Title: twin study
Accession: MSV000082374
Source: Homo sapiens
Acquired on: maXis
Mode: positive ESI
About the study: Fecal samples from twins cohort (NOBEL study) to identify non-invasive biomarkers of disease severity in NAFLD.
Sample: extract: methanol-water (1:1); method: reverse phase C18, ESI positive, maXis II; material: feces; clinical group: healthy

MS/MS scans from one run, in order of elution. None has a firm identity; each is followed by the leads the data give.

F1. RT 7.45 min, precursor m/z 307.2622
strong (>30%): 307.262 [precursor] 261.221 [C18H29O+]
medium (5-30%): 243.210 [C18H27+] 95.084 [C7H11+] 109.101 [C8H13+] 173.133 123.115 137.133 [C10H17+] 177.162 175.149 177.128 81.070 [C6H9+] 262.222 165.161 237.182 107.084 [C8H11+] 131.083
weak (<5%): 179.144
Call: A weak lead: FA 18:3 ethyl ester, C20H34O2, [M+H]+. This scan alone may not settle the call. Estimated probability 0.60.

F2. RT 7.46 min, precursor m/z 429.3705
strong (>30%): 165.091 [C10H13O2+]
medium (5-30%): 81.070 [C6H9+] 235.136 151.073 152.079 269.176 112.119 170.108 [C13H14+•] 427.389 166.091 123.113 135.082 137.031 176.069 410.408 427.200 175.148 [C13H19+] 217.189
Call: C29H49O2+; most likely C29H48O2 as [M+H]+. No structure assigned. This scan alone may not settle the call. Estimated probability 0.75.
Ranked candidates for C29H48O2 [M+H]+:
Cc1c(C)c2c(c(C)c1O)CCC(C)(C=CCC(C)CCCC(C)CCCC(C)C)O2, p=0.15
Cc1c(C)c2c(c(C)c1O)CCC(C)(CCCC(C)CCCC(C)CCC1CC1C)O2, p=0.04
C=C(C)C(CCC(C)CCCC(C)C)CCC1(C)CCc2c(C)c(O)c(C)c(C)c2O1, p=0.04
CCCCCCCCCCCCCC=CCC1(C)CCc2c(C)c(O)c(C)c(C)c2O1, p=0.03
not listed, p=0.74

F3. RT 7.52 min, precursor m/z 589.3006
strong (>30%): 301.154 [C17H21N2O3+]
medium (5-30%): 302.157 288.146 [C16H20N2O3+•] 299.137 [C17H19N2O3+] 587.283 589.295 [precursor] 273.159 [C16H21N2O2+]
weak (<5%): 289.151 273.123
Call: C33H41N4O6+; most likely C33H40N4O6 as [M+H]+. No structure assigned. Estimated probability 0.76.
Ranked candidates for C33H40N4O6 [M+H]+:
CCC1=C(C)C(=Cc2[nH]c(Cc3[nH]c(C=C4NC(=O)C(CC)=C4C)c(C)c3CCC(=O)O)c(CCC(=O)O)c2C)NC1=O, p=0.25
CCC1=C(C)C(=Cc2[nH]c(Cc3[nH]c(C=C4NC(=O)C(C)=C4CC)c(C)c3CCC(=O)O)c(CCC(=O)O)c2C)NC1=O, p=0.20
CCC1=C(C)C(=O)N=C1Cc1[nH]c(Cc2[nH]c(CC3=NC(=O)C(C)=C3CC)c(C)c2CCC(=O)O)c(CCC(=O)O)c1C, p=0.06
CCC1=C(C)C(=O)NC1=Cc1[nH]c(Cc2[nH]c(CC3=NC(=O)C(C)=C3CC)c(CCC(=O)O)c2C)c(C)c1CCC(=O)O, p=0.04
not listed, p=0.45

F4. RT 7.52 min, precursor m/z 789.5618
strong (>30%): 789.562 [precursor]
medium (5-30%): 397.274 [C26H37O3+] 415.282 416.292 [C26H40O4+•] 357.275 [C22H38NaO2+]
weak (<5%): 358.278 398.273 433.295 [C26H41O5+] 787.555 311.143 [C23H19O+] 786.823 415.345 448.385 785.565 399.278 264.206 409.162 203.172
Call: Best ion formula, uncertain: C48H78NaO7+. Estimated probability 0.62.
Ranked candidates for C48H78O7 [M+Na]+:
CC(CCC(=O)O)C1CCC2C3C(O)CC4CC(OC(=O)CCC(C)C5CCC6C7CCC8CC(O)CCC8(C)C7CC(O)C56C)CCC4(C)C3CCC12C, p=0.30
CC(CCC(=O)OC1CCC2(C)C(C1)CC(O)C1C2CCC2(C)C(C(C)CCC(=O)O)CCC12)C1CCC2C3C(O)CC4CC(O)CCC4(C)C3CCC12C, p=0.05
CC(CCC(=O)OC1CCC2(C)C(CCC3C2CC(O)C2(C)C(C(C)CCC(=O)O)CCC32)C1)C1CCC2C3CCC4CC(O)CCC4(C)C3CC(O)C12C, p=0.05
CC(CCC(=O)OC1CC2CC(O)CCC2(C)C2CCC3(C)C(C(C)CCC(=O)O)CCC3C12)C1CCC2C3C(O)CC4CC(O)CCC4(C)C3CCC12C, p=0.04
not listed, p=0.56

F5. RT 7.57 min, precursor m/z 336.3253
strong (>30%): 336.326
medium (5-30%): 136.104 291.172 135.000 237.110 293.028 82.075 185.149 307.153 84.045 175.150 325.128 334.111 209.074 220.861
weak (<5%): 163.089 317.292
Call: Composition C22H42NO+; not identified further. This scan alone may not settle the call.

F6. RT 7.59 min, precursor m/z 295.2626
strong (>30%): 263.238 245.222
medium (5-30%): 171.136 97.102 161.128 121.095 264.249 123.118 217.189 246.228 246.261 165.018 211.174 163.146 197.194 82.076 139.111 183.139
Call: Probably FA 18:2 methyl ester, C19H34O2, as [M+H]+.

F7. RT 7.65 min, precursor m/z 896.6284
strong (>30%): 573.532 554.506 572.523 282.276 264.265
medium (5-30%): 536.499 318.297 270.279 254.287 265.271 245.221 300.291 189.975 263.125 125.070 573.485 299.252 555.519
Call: Best ion formula, uncertain: C46H90NO15+.

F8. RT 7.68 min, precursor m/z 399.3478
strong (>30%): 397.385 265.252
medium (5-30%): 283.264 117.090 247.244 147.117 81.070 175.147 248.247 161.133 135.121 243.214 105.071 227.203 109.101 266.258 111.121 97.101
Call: Best ion formula, uncertain: C24H47O4+. This scan alone may not settle the call.

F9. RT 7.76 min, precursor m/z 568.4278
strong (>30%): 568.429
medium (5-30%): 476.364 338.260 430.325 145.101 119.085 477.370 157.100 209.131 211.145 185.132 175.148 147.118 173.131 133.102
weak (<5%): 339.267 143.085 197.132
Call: Fragments with one fitting formula: 157.100 C12H13+, 145.101 C11H13+, 143.085 C11H11+, 133.102 C10H13+, 119.085 C9H11+.

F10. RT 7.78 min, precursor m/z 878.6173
strong (>30%): 554.510 [C34H68NO4+] 536.505 [C34H66NO3+] 555.520 282.274 264.267
medium (5-30%): 537.509 556.523 109.100 538.510 272.264 248.245 518.478 [C30H64NO5+] 95.088 110.103 418.341
weak (<5%): 553.476 451.310 101.059 [C5H9O2+]
Call: A weak lead: Hex2Cer 34:1;O3, C46H87NO14, [M+H]+. Estimated probability 0.70.

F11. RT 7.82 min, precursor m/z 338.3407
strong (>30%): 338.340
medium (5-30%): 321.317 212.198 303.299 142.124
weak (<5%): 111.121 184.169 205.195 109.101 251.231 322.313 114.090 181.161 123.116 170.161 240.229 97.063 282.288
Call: Composition C22H44NO+; not identified further.

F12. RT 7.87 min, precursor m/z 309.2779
strong (>30%): 245.225 [C18H29+] 263.238 [C18H31O+] 264.239 309.277 [precursor] 109.100 [C8H13+]
medium (5-30%): 165.164 [C12H21+] 123.116 [C9H15+] 179.180 181.160 97.103 149.130 161.135 81.071 165.127 [C11H17O+] 246.226 167.137 163.147 93.070 [C7H9+]
Call: A weak lead: FA 18:2 ethyl ester, C20H36O2, [M+H]+. This scan alone may not settle the call. Estimated probability 0.69.

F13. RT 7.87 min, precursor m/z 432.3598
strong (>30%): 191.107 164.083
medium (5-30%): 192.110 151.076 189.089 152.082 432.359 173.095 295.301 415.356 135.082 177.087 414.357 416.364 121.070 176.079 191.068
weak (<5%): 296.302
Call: Formula candidates: C24H51NO3P+ 0.12.

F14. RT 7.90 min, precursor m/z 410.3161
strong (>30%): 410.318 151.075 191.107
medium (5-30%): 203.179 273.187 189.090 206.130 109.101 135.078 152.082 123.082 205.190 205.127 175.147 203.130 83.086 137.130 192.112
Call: Fragments with one fitting formula: 109.101 C8H13+, 83.086 C6H11+.

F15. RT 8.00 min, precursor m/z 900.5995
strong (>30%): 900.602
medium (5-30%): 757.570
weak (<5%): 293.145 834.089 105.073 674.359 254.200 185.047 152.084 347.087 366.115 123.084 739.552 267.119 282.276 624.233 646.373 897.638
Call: Composition C46H87NNaO14+; not identified further. This ion alone may not settle the call.

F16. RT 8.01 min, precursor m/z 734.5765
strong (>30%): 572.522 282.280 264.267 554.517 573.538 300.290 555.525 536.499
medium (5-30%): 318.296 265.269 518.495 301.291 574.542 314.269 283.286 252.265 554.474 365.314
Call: C40H80NO10+; most likely C40H79NO10 as [M+H]+. No structure assigned.

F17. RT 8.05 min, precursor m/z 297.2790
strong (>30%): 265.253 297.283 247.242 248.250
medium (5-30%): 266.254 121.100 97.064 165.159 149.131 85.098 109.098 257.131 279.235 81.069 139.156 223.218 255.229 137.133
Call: Formula candidates: C19H37O2+ 0.43. Mass differences fit CH4O to 265.253. Fragments with one fitting formula: 137.133 C10H17+, 81.069 C6H9+.

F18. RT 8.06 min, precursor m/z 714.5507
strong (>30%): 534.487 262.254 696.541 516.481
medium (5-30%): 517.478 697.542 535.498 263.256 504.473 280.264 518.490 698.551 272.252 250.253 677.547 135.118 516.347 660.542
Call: Composition C40H76NO9+; not identified further. This scan alone may not settle the call.

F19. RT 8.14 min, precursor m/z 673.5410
strong (>30%): 357.278 [C24H37O2+] 358.284
medium (5-30%): 339.266 [C24H35O+] 263.242 512.493 [C36H64O+•] 121.103 201.166 358.228 137.059 [C8H9O2+] 319.220 281.249 311.276 123.115 153.130 241.205 245.231 261.186 [C17H25O2+] 264.238
Call: [M+H]+ of C42H72O6; probably CCCCCCCCC=CCCCCCCCC(=O)OC1CCC2(C)C(C1)CC(O)C1C2CC(O)C2(C)C(C(C)CCC(=O)O)CCC12 or a near isomer. Class: Steroids and steroid derivatives. Estimated probability 0.74.

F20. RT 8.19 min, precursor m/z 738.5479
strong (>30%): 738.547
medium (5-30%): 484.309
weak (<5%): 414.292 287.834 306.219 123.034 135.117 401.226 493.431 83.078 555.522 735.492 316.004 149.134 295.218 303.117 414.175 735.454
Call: Composition C40H77NNaO9+; not identified further. This ion alone may not settle the call.

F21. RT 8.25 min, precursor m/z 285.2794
strong (>30%): 257.246 [C16H33O2+] 285.280 [precursor] 275.260
medium (5-30%): 258.246 276.258 219.201 281.900 283.116 129.093 255.232 [C16H31O2+] 233.913
weak (<5%): 240.161 278.736 258.745 121.101 [C9H13+] 187.171 239.237 [C16H31O+] 154.961
Call: [M+H]+ of C18H36O2; probably ethyl hexadecanoate, CCCCCCCCCCCCCCCC(=O)OCC or a near isomer. This scan alone may not settle the call. Estimated probability 0.76.
Ranked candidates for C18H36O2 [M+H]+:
ethyl hexadecanoate, CCCCCCCCCCCCCCCC(=O)OCC, p=0.45
stearic acid, CCCCCCCCCCCCCCCCCC(=O)O, p=0.07
not listed, p=0.48

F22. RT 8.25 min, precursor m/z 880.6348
strong (>30%): 556.529 [C34H70NO4+] 557.539 538.521 [C34H68NO3+] 284.298
medium (5-30%): 266.283 [C18H36N+] 539.515 254.281 285.307 81.069 [C6H9+] 255.286 540.515 539.560 333.020 538.479 109.105 575.231 97.099 267.286
Call: Best ion formula, uncertain: C46H90NO14+. This ion alone may not settle the call. Estimated probability 0.63.

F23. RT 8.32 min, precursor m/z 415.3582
strong (>30%): 151.076 [C9H11O2+]
medium (5-30%): 191.104 205.123 [C13H17O2+] 177.092 152.103 413.216 415.358 [precursor] 181.102 199.143 149.129 137.058 152.078 195.044 199.089 137.099 162.072 175.108 281.099
Call: Best ion formula, uncertain: C28H47O2+. This scan alone may not settle the call. Estimated probability 0.72.
Ranked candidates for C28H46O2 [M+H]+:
CC(=CCCC1(C)CCc2cc(O)c(C)c(C)c2O1)CCCC(C)CCCC(C)C, p=0.08
CC(=CCCC(C)CCCC1(C)CCc2cc(O)c(C)c(C)c2O1)CCCC(C)C, p=0.07
CC(C)=CCCC(C)CCCC(C)CCCC1(C)CCc2cc(O)c(C)c(C)c2O1, p=0.07
dehydro-gamma-tocopherol, Cc1c(O)cc2c(c1C)OC(C)(CCCC(C)CCCC(C)CCCC(C)C)C=C2, p=0.07
CC(=CCCC(C)CCCC1(C)CCc2c(C)c(O)cc(C)c2O1)CCCC(C)C, p=0.06
not listed, p=0.65

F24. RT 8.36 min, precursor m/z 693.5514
strong (>30%): 552.538 553.539
medium (5-30%): 534.525 [C35H68NO2+] 326.307 110.104 552.476 [C30H67NO5P+] 252.268 [C17H34N+] 340.328 535.532 554.530 308.293 [C20H38NO+] 309.306 149.134 516.515 [C35H66NO+]
weak (<5%): 83.086 [C6H11+] 109.105 536.502 [C34H66NO3+] 264.266
Call: Best ion formula, uncertain: C37H78N2O7P+. Estimated probability 0.53.

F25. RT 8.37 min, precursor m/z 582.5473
strong (>30%): 264.268 [C18H34N+] 564.532 [C36H70NO3+]
medium (5-30%): 265.273 282.279 [C18H36NO+] 546.525 [C36H68NO2+] 109.103 580.537 93.069 [C7H9+] 207.117 125.098 127.097 252.245 299.140 579.437 107.080
weak (<5%): 565.560 253.149 118.087
Call: A weak lead: Cer 36:1;O3, C36H71NO4, [M+H]+. Estimated probability 0.64.
